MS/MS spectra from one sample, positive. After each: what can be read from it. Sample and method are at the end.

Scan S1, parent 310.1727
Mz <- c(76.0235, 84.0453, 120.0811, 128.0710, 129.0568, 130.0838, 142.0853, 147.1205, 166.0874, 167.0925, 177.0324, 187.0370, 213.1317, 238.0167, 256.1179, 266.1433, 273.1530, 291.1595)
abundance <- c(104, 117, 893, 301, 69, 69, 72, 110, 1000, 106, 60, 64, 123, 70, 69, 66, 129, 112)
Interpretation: By mass alone: 84.0453 C4H6NO+. RT 72 s.

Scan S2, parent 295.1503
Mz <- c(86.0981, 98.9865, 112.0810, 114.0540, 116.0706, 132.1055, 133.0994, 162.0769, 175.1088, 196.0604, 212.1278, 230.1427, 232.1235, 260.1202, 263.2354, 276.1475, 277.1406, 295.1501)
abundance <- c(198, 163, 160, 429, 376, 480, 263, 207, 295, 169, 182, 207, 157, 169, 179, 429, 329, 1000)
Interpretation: Losses from the precursor: H2O to 277.1406. By mass alone: 116.0706 C5H10NO2+. RT 41 s.

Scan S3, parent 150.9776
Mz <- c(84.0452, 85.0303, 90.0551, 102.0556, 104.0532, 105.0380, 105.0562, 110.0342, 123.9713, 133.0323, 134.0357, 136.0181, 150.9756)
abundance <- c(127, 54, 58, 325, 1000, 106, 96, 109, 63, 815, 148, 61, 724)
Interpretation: Unknown. RT 20 s.

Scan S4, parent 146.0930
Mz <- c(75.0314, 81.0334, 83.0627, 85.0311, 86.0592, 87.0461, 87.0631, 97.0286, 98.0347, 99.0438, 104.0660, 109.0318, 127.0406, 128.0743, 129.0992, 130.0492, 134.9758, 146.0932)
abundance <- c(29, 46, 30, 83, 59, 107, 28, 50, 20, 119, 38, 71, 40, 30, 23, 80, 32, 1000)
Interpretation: No annotation. RT 39 s.

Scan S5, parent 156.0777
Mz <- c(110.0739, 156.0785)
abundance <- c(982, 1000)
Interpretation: Best ion formula, uncertain: C6H10N3O2+. A better scan would help confirm this. RT 69 s.

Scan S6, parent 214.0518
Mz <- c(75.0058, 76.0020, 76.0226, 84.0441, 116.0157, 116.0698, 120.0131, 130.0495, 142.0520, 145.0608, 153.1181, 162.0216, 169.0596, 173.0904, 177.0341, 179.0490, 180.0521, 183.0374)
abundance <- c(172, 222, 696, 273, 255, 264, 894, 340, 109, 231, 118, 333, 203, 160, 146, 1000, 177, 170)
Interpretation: By mass alone: 84.0441 C4H6NO+. RT 64 s.

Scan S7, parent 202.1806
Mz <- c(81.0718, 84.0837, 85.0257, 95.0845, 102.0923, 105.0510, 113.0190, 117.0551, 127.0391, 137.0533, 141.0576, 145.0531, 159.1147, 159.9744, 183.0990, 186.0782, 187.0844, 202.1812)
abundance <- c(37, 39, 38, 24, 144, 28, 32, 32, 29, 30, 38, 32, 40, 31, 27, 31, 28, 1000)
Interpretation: Best ion formula, uncertain: C11H24NO2+. RT 52 s.

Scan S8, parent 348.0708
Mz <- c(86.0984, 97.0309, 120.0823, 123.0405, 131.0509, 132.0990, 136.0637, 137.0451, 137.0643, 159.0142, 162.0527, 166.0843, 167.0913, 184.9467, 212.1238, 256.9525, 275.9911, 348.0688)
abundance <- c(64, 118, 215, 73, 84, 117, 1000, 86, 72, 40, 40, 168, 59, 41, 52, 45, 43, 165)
annotation <- c(NA, NA, "C8H10N+", "C2H7N2O4+", NA, NA, NA, NA, NA, NA, "C4H8N3O4+ loss of C6H7N2O3P", NA, NA, NA, NA, NA, NA, "C10H15N5O7P+ precursor")
Interpretation: Tentatively adenosine 5'-monophosphate, Nc1ncnc2c1ncn2C1OC(COP(=O)(O)O)C(O)C1O or a related isomer (C10H14N5O7P, [M+H]+). (p = 0.68). RT 64 s.
Chance of each structure for C10H14N5O7P [M+H]+: adenosine 5'-monophosphate, Nc1ncnc2c1ncn2C1OC(COP(=O)(O)O)C(O)C1O (0.26); 2'-Adenylic acid, Nc1ncnc2c1ncn2C1OC(CO)C(O)C1OP(=O)(O)O (0.15); 3'-AMP, Nc1ncnc2c1ncn2C1OC(CO)C(OP(=O)(O)O)C1O (0.06); Alpha-adenosine monophosphate, Nc1ncnc2ncn(C3OC(COP(=O)(O)O)C(O)C3O)c12 (0.05); N=c1ncn(C2OC(COP(=O)(O)O)C(O)C2O)c2nc[nH]c12 (0.04); other (0.44)

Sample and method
Species: Mus musculus
MS platform: maXis 4G
Preparation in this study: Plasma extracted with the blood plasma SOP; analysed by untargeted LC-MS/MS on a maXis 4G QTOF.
Group: germ-free mouse
Dataset: Nobel twin study blood plasma
Repository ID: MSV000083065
